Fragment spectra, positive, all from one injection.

Scan(Id=1, Pepmass=380.3134, Charge="1+", moz=np.array([118.0855, 89.0591, 334.3085, 95.0849, 245.2243, 81.0692, 133.0849, 195.1212, 109.1003]), y=np.array([100, 7, 7, 7, 5, 5, 4, 4, 3]), label=["C5H12NO2+", "", "C22H40NO+ loss of CH2O2", "C7H11+", "C18H29+", "C6H9+", "", "", ""])
Result: Ion C23H42NO3+, likely [M+H]+ of C23H41NO3; structure open. Likely class: Carboxylic acids and derivatives. Estimated probability 0.97. Retention 308 s. CE 27.

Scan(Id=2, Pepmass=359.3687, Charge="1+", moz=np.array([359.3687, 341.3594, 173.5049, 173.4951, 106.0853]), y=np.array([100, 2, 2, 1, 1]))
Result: Tentative composition C22H48NO2+. What was isolated is the M+1 isotope of that ion. Retention 306 s. CE 27.

Scan(Id=3, Pepmass=624.4798, Charge="1+", moz=np.array([277.2144, 571.4332, 589.4434, 95.0849, 293.2094, 475.3389, 279.2304, 526.3723, 295.2250, 125.0952, 148.8385, 148.8496, 471.3438, 305.2464, 81.0693, 226.9499, 133.1002, 189.1109, 161.1315, 99.0799, 151.1109, 147.1162, 139.1108, 403.3203, 121.1006, 109.1005, 303.2292, 149.1317]), y=np.array([100, 38, 34, 34, 32, 26, 25, 25, 24, 24, 23, 23, 23, 22, 21, 20, 20, 20, 20, 19, 19, 19, 18, 18, 18, 17, 17, 16]), label=["C18H29O2+", "C36H59O5+ loss of 2 H2O + NH3", "C36H61O6+ loss of H2O + NH3", "C7H11+", "C18H29O3+", "", "C18H31O2+", "C29H52NO7+ loss of C7H14", "C18H31O3+", "C8H13O+", "", "", "", "C20H33O2+", "C6H9+", "", "C10H13+", "C9H17O4+", "C12H17+", "C6H11O+", "C10H15O+", "C11H15+", "C9H15O+", "C26H43O3+", "C9H13+", "C8H13+", "C20H31O2+", "C11H17+"])
Result: Composition C36H66NO7+; not identified further. This scan alone may not settle the call. Estimated probability 0.94. Retention 308 s. CE 27.

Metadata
Sample origin: Helicoverpa armigera
Acquired on: Thermo Fusion Tribrid Orbitrap
Sample: material: whole larvae; treatment: artificial diet with rCanPI-7 protease inhibitor; method: positive mode; time: early response (0.5-6 h); medium: artificial diet; sample source: Early
Data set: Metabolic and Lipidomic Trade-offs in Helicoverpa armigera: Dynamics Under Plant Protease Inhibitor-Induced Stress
